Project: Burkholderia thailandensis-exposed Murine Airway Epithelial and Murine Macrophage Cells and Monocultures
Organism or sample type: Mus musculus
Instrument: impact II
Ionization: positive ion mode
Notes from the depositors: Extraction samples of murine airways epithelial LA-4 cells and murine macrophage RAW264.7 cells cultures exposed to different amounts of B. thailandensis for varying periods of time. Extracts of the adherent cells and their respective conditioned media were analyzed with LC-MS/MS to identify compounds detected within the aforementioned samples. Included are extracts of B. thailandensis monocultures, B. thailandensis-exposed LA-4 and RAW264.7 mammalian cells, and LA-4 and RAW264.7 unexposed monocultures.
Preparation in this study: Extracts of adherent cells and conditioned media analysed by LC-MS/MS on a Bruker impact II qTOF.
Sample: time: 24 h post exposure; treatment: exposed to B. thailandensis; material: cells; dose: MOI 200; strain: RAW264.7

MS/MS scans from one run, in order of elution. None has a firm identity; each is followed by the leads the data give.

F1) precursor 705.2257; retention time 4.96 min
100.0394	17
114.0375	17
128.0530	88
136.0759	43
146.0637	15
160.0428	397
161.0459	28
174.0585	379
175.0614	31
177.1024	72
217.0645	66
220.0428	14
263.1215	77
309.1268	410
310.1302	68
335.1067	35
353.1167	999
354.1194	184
Tentative composition C32H41N4O10S2+. Estimated probability 0.81.
Annotated peaks: 128.0530: C6H10NS+; 136.0759: C8H10NO+; 160.0428: C6H10NO2S+; 174.0585: C7H12NO2S+; 177.1024: C10H13N2O+; 263.1215: C14H19N2OS+

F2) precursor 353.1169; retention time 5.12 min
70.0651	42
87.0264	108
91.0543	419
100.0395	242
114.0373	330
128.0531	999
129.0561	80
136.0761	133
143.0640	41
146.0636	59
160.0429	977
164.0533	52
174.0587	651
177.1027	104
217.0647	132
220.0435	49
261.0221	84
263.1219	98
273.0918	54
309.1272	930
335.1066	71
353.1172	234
[M+H]+ of C16H20N2O5S, probably Benzylpenicilloic acid, CC1(C)SC(C(NC(=O)Cc2ccccc2)C(=O)O)NC1C(=O)O. Class: Carboxylic acids and derivatives. Estimated probability 0.70.
Ranked candidates for C16H20N2O5S [M+H]+: Benzylpenicilloic acid, CC1(C)SC(C(NC(=O)Cc2ccccc2)C(=O)O)NC1C(=O)O, p=70%; CC1(C)C(C(=O)O)N2C(=O)C(NC(=O)Cc3ccccc3)C2[SH]1O, p=7%; other, p=23%
Annotated peaks: 70.0651: C4H8N+; 87.0264: C4H7S+; 91.0543: C7H7+ benzyl/tropylium; 100.0395: C4H6NO2+; 114.0373: C5H8NS+; 128.0531: C6H10NS+; 136.0761: C8H10NO+; 143.0640: C6H11N2S+; 146.0636: C6H12NOS+; 160.0429: C6H10NO2S+; 164.0533: C9H10NS+; 174.0587: C7H12NO2S+; 177.1027: C10H13N2O+; 217.0647: C8H13N2O3S+; 220.0435: C11H10NO2S+; 261.0221: C13H9O4S+ (loss of C3H12N2O); 263.1219: C14H19N2OS+ (loss of C2H2O4); 273.0918: C11H17N2O4S+ (loss of C5H4O); 309.1272: C15H21N2O3S+ (loss of CO2); 335.1066: C16H19N2O4S+ (loss of H2O); 353.1172: C16H21N2O5S+ (precursor)

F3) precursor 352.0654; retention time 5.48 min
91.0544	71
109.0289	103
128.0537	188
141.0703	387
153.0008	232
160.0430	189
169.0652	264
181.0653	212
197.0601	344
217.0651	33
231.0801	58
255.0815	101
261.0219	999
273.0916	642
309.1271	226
By mass alone: 141.0703 C11H9+, 91.0544 C7H7+. Formula candidates: C16H15FNO5S+ 0.11; C19H14NO4S+ 0.10. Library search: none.
